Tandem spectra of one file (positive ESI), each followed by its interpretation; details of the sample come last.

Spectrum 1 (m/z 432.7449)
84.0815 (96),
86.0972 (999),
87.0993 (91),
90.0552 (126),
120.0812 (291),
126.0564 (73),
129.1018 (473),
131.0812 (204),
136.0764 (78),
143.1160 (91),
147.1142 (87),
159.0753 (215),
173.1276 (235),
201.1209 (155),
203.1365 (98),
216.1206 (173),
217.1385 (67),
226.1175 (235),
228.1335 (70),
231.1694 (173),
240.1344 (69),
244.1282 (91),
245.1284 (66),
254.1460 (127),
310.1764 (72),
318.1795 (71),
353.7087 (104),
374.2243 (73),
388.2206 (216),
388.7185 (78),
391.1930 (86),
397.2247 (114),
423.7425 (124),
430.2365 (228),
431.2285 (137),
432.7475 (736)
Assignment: By mass alone: 136.0764 C8H10NO+, 131.0812 C5H11N2O2+, 120.0812 C8H10N+, 90.0552 C3H8NO2+, 86.0972 C5H12N+, 84.0815 C5H10N+. RT 3.1 min.

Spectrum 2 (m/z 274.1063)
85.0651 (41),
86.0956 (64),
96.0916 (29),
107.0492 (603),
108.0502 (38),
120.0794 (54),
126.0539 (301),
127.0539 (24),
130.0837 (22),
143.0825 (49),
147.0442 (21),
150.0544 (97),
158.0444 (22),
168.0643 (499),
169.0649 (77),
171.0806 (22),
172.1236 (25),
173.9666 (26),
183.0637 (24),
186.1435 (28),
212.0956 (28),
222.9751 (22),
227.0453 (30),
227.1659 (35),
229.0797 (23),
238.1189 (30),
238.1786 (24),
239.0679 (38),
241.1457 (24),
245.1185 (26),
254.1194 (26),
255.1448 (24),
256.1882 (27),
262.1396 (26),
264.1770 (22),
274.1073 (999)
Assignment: Likely COc1ccc(CNc2cc(C(=O)O)ccc2O)cc1 or a close isomer (C15H15NO4, [M+H]+). RT 3.2 min.
Possible structures for C15H15NO4 [M+H]+ (probability): 0.43 COc1ccc(CNc2cc(C(=O)O)ccc2O)cc1; 0.57 something else
Assigned peaks: m/z 274.1073 precursor; m/z 168.0643 C8H10NO3+; m/z 150.0544 C8H8NO2+; m/z 126.0539 C6H8NO2+; m/z 107.0492 C7H7O+; m/z 85.0651 C5H9O+

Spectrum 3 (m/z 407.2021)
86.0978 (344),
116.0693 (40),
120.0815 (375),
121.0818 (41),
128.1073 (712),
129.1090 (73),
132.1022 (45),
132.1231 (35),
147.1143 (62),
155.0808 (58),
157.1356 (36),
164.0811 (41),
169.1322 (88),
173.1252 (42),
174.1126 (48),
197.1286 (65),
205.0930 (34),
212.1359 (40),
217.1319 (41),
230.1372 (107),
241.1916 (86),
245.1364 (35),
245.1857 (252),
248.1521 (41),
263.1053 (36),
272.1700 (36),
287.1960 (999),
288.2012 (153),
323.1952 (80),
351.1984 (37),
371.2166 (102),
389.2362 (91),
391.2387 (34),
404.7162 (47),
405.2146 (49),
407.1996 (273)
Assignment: Tentative formulas, best first: C17H31N2O9+ 0.14. By mass alone: 128.1073 C7H14NO+, 120.0815 C8H10N+. RT 3.2 min.

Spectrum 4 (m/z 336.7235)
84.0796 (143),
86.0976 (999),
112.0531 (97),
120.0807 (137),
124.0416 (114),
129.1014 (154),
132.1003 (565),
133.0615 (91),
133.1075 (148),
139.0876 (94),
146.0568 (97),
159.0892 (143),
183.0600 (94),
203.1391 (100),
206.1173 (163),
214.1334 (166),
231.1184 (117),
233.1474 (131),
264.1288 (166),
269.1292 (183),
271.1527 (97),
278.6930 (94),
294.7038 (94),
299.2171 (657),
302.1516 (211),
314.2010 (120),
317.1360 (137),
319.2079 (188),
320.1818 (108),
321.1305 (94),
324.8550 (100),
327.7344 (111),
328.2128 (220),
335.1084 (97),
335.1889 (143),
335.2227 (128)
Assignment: By mass alone: 120.0807 C8H10N+, 84.0796 C5H10N+. RT 3.2 min.

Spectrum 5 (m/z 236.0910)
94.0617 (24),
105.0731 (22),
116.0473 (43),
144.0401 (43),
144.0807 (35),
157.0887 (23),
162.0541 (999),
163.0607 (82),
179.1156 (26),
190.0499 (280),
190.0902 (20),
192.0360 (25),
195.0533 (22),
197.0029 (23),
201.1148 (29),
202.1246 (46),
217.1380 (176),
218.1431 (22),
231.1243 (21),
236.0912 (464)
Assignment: Tentative composition C12H14NO4+. The call may need more than this one scan. RT 3.3 min.
Assigned peaks: m/z 236.0912 precursor; m/z 190.0499 C10H8NO3+ (C2H6O lost); m/z 162.0541 C9H8NO2+ (C3H6O2 lost)

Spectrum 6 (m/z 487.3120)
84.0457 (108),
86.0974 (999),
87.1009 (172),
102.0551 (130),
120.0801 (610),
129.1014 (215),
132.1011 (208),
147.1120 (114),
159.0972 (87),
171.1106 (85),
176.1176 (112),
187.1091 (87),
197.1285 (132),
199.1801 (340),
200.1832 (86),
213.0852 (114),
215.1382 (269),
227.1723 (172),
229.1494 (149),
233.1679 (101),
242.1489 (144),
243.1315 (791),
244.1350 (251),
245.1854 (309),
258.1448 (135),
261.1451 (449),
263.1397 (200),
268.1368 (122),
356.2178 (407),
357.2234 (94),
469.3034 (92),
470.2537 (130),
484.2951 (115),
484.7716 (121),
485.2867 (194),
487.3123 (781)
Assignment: Tentative composition C23H43N4O7+. RT 3.3 min.
Assigned peaks: m/z 487.3123 precursor; m/z 469.3034 C23H41N4O6+ (H2O lost); m/z 356.2178 C17H30N3O5+; m/z 263.1397 C14H19N2O3+; m/z 261.1451 C11H21N2O5+; m/z 258.1448 C11H20N3O4+; m/z 245.1854 C12H25N2O3+; m/z 242.1489 C11H20N3O3+; m/z 215.1382 C10H19N2O3+; m/z 199.1801 C11H23N2O+; m/z 197.1285 C10H17N2O2+; m/z 176.1176 C10H14N3+; m/z 147.1120 C6H15N2O2+; m/z 132.1011 C6H14NO2+; m/z 129.1014 C6H13N2O+; m/z 120.0801 C8H10N+; m/z 102.0551 C4H8NO2+

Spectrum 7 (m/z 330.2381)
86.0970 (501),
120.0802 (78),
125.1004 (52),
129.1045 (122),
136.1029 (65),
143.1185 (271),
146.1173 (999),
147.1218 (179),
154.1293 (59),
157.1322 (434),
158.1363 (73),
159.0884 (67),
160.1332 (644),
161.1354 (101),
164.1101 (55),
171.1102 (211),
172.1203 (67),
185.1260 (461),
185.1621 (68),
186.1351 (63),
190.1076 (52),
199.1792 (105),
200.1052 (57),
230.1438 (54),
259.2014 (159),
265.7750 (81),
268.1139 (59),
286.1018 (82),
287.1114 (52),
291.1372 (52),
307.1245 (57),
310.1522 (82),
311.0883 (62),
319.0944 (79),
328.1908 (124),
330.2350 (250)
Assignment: Ion C16H32N3O4+, likely [M+H]+ of C16H31N3O4; structure open. RT 3.4 min.
Assigned peaks: m/z 330.2350 precursor; m/z 259.2014 C13H27N2O3+ (C3H5NO lost); m/z 199.1792 C11H23N2O+; m/z 190.1076 C8H16NO4+; m/z 160.1332 C8H18NO2+; m/z 146.1173 C7H16NO2+; m/z 143.1185 C7H15N2O+; m/z 120.0802 C8H10N+; m/z 86.0970 C5H12N+

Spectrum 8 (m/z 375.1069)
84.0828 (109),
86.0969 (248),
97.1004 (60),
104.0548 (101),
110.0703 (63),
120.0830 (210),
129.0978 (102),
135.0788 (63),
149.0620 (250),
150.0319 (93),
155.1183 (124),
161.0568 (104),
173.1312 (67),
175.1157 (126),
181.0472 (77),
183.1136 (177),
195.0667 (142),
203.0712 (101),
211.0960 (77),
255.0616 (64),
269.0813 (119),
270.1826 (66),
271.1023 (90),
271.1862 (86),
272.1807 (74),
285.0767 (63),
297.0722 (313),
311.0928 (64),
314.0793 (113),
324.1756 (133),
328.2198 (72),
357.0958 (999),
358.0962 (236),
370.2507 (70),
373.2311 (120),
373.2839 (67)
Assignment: Tentative formulas, best first: C12H19N6O6S+ 0.10. Neutral losses: H2O to 357.0958. By mass alone: 155.1183 C8H15N2O+, 97.1004 C7H13+, 86.0969 C5H12N+. RT 3.4 min.

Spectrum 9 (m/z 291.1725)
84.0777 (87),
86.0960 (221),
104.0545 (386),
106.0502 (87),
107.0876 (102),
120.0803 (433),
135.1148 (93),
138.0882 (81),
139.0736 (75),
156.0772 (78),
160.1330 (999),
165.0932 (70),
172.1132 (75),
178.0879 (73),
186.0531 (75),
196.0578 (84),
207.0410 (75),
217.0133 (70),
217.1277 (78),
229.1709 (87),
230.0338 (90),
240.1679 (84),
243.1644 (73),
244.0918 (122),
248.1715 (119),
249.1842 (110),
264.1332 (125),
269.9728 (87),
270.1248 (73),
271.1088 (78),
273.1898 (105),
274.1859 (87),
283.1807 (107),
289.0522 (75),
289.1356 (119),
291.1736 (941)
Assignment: By mass alone: 106.0502 C3H8NO3+, 86.0960 C5H12N+. RT 3.4 min.

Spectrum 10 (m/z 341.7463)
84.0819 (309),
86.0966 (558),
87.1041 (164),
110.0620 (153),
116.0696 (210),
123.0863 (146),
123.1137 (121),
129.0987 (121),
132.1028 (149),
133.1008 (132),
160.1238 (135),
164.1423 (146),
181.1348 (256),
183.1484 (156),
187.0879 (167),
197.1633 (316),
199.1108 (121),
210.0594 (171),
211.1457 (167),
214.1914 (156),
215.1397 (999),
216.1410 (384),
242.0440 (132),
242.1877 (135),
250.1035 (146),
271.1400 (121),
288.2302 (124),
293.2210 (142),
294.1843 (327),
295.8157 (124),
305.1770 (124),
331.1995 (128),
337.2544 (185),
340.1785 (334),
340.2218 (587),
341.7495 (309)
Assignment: By mass alone: 133.1008 C10H13+, 116.0696 C5H10NO2+, 86.0966 C5H12N+. RT 3.5 min.

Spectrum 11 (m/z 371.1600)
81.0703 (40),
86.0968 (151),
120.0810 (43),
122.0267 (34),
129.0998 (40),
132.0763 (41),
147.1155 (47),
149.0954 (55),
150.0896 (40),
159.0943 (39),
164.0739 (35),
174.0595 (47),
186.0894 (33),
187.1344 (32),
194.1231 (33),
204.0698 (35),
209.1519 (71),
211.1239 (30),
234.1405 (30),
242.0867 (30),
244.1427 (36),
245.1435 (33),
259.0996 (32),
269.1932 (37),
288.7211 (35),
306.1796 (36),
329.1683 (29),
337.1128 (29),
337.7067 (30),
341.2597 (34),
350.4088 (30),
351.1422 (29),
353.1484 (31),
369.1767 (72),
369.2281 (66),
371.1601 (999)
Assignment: Neutral losses: H2O to 353.1484. By mass alone: 120.0810 C8H10N+, 86.0968 C5H12N+, 81.0703 C6H9+. RT 3.5 min.

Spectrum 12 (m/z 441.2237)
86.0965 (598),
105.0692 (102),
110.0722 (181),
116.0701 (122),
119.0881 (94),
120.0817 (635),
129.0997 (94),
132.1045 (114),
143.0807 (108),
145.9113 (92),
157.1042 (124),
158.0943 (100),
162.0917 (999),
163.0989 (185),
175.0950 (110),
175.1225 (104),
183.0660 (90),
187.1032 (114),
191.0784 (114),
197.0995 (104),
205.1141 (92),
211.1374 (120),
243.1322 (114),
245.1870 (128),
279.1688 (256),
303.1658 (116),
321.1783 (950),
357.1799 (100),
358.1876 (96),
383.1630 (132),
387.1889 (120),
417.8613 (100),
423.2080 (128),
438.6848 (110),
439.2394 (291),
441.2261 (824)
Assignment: By mass alone: 143.0807 C6H11N2O2+, 116.0701 C5H10NO2+, 105.0692 C8H9+, 86.0965 C5H12N+. RT 3.6 min.

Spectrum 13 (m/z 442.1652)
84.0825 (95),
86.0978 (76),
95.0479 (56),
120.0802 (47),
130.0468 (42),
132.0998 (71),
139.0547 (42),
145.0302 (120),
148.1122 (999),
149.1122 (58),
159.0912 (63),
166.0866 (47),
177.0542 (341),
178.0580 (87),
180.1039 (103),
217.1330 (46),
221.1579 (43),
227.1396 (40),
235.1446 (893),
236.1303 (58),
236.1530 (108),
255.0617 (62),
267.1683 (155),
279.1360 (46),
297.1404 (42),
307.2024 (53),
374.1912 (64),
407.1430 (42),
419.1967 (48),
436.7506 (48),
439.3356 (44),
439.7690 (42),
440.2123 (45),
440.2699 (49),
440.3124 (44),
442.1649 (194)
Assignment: By mass alone: 159.0912 C10H11N2+, 148.1122 C10H14N+. RT 3.8 min.

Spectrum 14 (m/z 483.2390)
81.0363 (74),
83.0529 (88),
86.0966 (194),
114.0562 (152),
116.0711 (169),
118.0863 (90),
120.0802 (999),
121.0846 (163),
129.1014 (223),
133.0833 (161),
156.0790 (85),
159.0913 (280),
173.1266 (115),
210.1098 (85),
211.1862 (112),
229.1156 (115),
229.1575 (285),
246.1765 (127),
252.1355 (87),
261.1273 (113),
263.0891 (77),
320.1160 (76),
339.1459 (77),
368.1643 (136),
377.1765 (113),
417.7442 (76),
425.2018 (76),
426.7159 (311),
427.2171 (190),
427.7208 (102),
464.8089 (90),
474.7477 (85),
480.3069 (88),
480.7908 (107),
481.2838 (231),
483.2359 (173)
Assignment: By mass alone: 159.0913 C10H11N2+, 120.0802 C8H10N+, 118.0863 C5H12NO2+, 116.0711 C5H10NO2+, 86.0966 C5H12N+. RT 3.8 min.

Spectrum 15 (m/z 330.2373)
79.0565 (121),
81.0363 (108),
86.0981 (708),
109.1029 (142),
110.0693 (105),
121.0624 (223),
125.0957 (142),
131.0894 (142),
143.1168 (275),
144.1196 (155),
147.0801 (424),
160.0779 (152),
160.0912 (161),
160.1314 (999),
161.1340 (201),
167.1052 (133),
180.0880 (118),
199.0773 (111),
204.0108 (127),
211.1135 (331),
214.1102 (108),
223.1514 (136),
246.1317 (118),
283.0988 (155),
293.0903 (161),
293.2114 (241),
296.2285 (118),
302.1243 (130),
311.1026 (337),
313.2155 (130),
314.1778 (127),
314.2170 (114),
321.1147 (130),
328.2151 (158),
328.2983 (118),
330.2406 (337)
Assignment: Tentative composition C16H32N3O4+. This scan alone may not settle the call. Some main peaks are unassigned, so the spectrum may be mixed. RT 3.8 min.

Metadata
Sample origin: Mus musculus
Mass spectrometer: maXis
Preparation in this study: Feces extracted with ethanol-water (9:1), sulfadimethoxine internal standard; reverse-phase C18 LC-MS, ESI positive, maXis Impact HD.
This injection: treatment: normal chow diet; time: 6 months; strain: C57Bl/6; genotype: wild type; antibiotics: none; extract: ethanol-water (9:1); method: reverse phase C18, ESI positive, maXis Impact HD; material: feces
Data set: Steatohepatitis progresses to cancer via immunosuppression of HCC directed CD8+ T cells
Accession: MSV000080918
